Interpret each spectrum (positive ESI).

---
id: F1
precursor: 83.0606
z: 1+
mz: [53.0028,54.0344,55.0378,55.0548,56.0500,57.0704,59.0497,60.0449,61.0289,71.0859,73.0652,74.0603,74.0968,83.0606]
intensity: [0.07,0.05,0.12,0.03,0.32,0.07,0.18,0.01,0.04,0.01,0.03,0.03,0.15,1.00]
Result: C4H7N2+; most likely C4H6N2 as [M+H]+. No structure assigned. Elutes at 7.1 min.

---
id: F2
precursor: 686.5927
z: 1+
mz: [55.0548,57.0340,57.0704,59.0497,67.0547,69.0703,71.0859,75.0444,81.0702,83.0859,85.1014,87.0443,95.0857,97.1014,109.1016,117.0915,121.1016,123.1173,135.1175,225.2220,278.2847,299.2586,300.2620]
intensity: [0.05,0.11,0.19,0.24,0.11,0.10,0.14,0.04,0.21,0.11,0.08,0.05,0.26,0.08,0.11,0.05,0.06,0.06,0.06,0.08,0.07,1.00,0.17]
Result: Ranked ion formulas (unconfirmed): C40H80NO7+ (score 0.85, explains 94%). Under C40H80NO7+: fragments: 299.2586 C18H35O3+, 278.2847 C19H36N+, 225.2220 C15H29O+, 135.1175 C10H15+, 123.1173 C9H15+, 121.1016 C9H13+, 117.0915 C6H13O2+, 109.1016 C8H13+, 97.1014 C7H13+, 95.0857 C7H11+, 87.0443 C4H7O2+, 85.1014 C6H13+, 83.0859 C6H11+, 81.0702 C6H9+, 75.0444 C3H7O2+, 71.0859 C5H11+, 69.0703 C5H9+, 67.0547 C5H7+, 59.0497 C3H7O+, 57.0704 C4H9+, 57.0340 C3H5O+, 55.0548 C4H7+. Elutes at 7.1 min.

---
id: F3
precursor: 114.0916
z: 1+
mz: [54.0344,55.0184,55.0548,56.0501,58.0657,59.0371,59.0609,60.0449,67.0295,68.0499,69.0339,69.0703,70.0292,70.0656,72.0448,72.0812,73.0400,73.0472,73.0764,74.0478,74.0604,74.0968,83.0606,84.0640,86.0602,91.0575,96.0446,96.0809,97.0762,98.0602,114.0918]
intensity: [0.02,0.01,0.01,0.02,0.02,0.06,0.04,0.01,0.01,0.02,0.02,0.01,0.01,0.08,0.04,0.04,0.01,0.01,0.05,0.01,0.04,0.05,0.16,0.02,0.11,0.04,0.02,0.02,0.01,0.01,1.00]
annotation: ["C3H4N+ (loss of C3H8O)","C3H3O+ (loss of C3H9N)","C4H7+ (loss of C2H5NO)","C3H6N+ (loss of C3H6O)","C3H8N+ (loss of C3H4O)",null,null,"C2H6NO+ (loss of C4H6)",null,"C4H6N+ (loss of C2H6O)","C4H5O+ (loss of C2H7N)","C5H9+ (loss of CH3NO)","C3H4NO+ (loss of C3H8)","C4H8N+ (loss of C2H4O)","C3H6NO+ (loss of C3H6)","C4H10N+ (loss of C2H2O)",null,null,null,null,"C3H8NO+ (loss of C3H4)",null,null,null,"C4H8NO+ (loss of C2H4)",null,null,"C6H10N+ (loss of H2O)",null,"C5H8NO+ (loss of CH4)","C6H12NO+ precursor"]
Result: C6H12NO+; most likely C6H11NO as [M+H]+. No structure assigned. Estimated probability 0.76. Elutes at 7.1 min.
Chance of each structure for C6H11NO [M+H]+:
  48% Caprolactam, OC1=NCCCCC1
  6% 3-iminohexan-2-one, CCCC(=N)C(C)=O
  46% other

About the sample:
Sample origin: Mus musculus
Acquired on: Q-Exactive
Study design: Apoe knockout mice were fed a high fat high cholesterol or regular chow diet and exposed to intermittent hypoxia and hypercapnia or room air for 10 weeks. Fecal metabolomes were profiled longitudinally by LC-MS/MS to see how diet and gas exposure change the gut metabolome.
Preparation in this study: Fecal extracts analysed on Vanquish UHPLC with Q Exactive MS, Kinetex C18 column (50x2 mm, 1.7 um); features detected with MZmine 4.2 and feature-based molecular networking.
Material: feces
Genotype: Apoe knockout
Dataset: ApoEKO IHC mousegut
